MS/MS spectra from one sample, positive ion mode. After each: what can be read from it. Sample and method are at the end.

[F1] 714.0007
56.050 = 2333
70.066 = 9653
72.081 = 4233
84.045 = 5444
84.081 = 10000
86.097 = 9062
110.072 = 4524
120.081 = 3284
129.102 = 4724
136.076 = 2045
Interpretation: Fragments with one fitting formula: 110.072 C5H8N3+, 86.097 C5H12N+, 84.081 C5H10N+, 84.045 C4H6NO+, 70.066 C4H8N+. RT = 353 s

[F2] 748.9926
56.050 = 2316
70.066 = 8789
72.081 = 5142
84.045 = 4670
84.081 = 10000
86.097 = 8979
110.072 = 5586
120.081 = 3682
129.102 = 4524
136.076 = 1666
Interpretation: Fragments with one fitting formula: 110.072 C5H8N3+, 86.097 C5H12N+, 84.081 C5H10N+, 72.081 C4H10N+, 70.066 C4H8N+. RT = 355 s

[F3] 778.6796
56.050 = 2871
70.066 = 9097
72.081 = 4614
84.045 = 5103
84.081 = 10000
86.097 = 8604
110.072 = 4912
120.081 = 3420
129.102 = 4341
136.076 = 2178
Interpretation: Fragments with one fitting formula: 110.072 C5H8N3+, 86.097 C5H12N+, 84.081 C5H10N+, 84.045 C4H6NO+, 70.066 C4H8N+. RT = 356 s

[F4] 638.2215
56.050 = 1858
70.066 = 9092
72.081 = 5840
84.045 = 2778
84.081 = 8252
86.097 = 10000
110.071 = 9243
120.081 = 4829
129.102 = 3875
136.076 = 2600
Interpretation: Fragments with one fitting formula: 110.071 C5H8N3+, 86.097 C5H12N+, 84.081 C5H10N+, 72.081 C4H10N+, 70.066 C4H8N+. RT = 356 s

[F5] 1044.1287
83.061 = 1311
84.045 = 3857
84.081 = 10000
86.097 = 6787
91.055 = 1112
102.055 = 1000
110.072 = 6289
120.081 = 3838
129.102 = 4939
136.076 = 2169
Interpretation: Fragments with one fitting formula: 120.081 C8H10N+, 110.072 C5H8N3+, 86.097 C5H12N+, 84.081 C5H10N+, 84.045 C4H6NO+. RT = 356 s

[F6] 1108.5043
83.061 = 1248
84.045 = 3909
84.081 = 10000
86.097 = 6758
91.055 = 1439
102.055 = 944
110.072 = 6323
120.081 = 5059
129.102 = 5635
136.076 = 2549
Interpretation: Fragments with one fitting formula: 120.081 C8H10N+, 110.072 C5H8N3+, 86.097 C5H12N+, 84.081 C5H10N+, 84.045 C4H6NO+. RT = 356 s

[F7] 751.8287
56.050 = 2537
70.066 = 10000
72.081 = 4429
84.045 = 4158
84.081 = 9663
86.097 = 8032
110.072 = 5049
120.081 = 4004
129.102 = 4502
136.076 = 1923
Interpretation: Fragments with one fitting formula: 110.072 C5H8N3+, 86.097 C5H12N+, 84.081 C5H10N+, 72.081 C4H10N+, 70.066 C4H8N+. RT = 357 s

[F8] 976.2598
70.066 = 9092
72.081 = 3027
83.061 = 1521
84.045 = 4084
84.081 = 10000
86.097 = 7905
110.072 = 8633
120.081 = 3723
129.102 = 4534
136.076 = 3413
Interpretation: Fragments with one fitting formula: 110.072 C5H8N3+, 86.097 C5H12N+, 84.081 C5H10N+, 84.045 C4H6NO+, 70.066 C4H8N+. RT = 357 s

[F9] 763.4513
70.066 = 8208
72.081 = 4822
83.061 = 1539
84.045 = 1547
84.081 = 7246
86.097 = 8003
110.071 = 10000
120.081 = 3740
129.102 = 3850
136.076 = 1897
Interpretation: Fragments with one fitting formula: 110.071 C5H8N3+, 86.097 C5H12N+, 84.081 C5H10N+, 72.081 C4H10N+, 70.066 C4H8N+. RT = 359 s

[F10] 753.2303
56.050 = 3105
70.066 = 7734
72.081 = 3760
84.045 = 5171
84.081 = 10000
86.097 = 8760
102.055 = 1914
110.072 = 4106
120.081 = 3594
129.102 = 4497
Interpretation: Fragments with one fitting formula: 110.072 C5H8N3+, 86.097 C5H12N+, 84.081 C5H10N+, 84.045 C4H6NO+, 70.066 C4H8N+. RT = 360 s

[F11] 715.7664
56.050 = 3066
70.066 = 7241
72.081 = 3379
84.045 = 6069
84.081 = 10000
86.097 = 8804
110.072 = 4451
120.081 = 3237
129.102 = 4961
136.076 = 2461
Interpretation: Fragments with one fitting formula: 110.072 C5H8N3+, 86.097 C5H12N+, 84.081 C5H10N+, 84.045 C4H6NO+, 70.066 C4H8N+. RT = 362 s

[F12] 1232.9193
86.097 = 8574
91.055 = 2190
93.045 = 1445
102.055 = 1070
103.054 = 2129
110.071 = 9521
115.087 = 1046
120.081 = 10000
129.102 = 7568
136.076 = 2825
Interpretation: Fragments with one fitting formula: 120.081 C8H10N+, 110.071 C5H8N3+, 103.054 C8H7+, 91.055 C7H7+, 86.097 C5H12N+. RT = 362 s

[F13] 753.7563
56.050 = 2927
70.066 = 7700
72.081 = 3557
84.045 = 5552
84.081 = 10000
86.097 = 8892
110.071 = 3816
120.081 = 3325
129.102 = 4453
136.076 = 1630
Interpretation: Fragments with one fitting formula: 110.071 C5H8N3+, 86.097 C5H12N+, 84.081 C5H10N+, 84.045 C4H6NO+, 70.066 C4H8N+. Candidate ion formulas, none certain: C51H97N2O+ (score 0.17, explains 87%). RT = 362 s

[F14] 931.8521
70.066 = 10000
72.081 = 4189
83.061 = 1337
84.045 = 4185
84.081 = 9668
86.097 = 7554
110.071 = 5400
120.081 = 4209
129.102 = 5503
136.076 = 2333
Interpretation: Fragments with one fitting formula: 120.081 C8H10N+, 110.071 C5H8N3+, 86.097 C5H12N+, 84.081 C5H10N+, 70.066 C4H8N+. RT = 362 s

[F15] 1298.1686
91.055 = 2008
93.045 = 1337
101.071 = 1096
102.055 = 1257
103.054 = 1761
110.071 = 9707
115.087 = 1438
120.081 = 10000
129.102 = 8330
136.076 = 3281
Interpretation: Fragments with one fitting formula: 120.081 C8H10N+, 115.087 C5H11N2O+, 110.071 C5H8N3+, 103.054 C8H7+, 91.055 C7H7+. RT = 363 s

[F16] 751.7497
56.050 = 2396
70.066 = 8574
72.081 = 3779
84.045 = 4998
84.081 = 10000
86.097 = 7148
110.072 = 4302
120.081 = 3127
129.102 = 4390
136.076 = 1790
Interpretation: Fragments with one fitting formula: 110.072 C5H8N3+, 86.097 C5H12N+, 84.081 C5H10N+, 84.045 C4H6NO+, 70.066 C4H8N+. RT = 363 s

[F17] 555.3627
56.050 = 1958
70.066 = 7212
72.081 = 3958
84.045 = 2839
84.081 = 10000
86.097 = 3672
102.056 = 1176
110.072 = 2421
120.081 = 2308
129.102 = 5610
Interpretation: Fragments with one fitting formula: 86.097 C5H12N+, 84.081 C5H10N+, 84.045 C4H6NO+, 72.081 C4H10N+, 70.066 C4H8N+. RT = 364 s

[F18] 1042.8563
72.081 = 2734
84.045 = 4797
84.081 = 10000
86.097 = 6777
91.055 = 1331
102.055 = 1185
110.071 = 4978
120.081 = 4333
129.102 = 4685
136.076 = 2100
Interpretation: Fragments with one fitting formula: 120.081 C8H10N+, 110.071 C5H8N3+, 86.097 C5H12N+, 84.081 C5H10N+, 84.045 C4H6NO+. RT = 366 s

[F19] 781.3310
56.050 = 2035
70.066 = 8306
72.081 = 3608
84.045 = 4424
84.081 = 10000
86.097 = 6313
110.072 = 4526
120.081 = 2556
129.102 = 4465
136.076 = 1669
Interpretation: Fragments with one fitting formula: 110.072 C5H8N3+, 86.097 C5H12N+, 84.081 C5H10N+, 84.045 C4H6NO+, 70.066 C4H8N+. RT = 367 s

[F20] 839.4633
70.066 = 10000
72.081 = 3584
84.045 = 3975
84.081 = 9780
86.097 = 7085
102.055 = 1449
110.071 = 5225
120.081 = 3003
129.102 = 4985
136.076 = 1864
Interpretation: Fragments with one fitting formula: 110.071 C5H8N3+, 86.097 C5H12N+, 84.081 C5H10N+, 84.045 C4H6NO+, 70.066 C4H8N+. RT = 368 s

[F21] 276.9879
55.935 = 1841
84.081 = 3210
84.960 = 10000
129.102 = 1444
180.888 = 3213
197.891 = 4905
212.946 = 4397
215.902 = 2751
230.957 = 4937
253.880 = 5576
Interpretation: Likely inorganic or metal-containing ion. RT = 371 s

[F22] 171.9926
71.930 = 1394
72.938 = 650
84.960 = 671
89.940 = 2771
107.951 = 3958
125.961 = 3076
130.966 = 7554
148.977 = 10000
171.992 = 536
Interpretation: Likely inorganic or metal-containing ion. RT = 450 s

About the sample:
Species: Golden Syrian hamster
Instrument: Q Exactive Plus
Preparation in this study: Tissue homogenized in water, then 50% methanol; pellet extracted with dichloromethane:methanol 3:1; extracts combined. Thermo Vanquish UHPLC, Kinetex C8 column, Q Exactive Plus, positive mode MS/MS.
Treatment: no antibiotics
Material: spleen
Method: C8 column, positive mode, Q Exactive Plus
Health: infected with Leishmania donovani
Data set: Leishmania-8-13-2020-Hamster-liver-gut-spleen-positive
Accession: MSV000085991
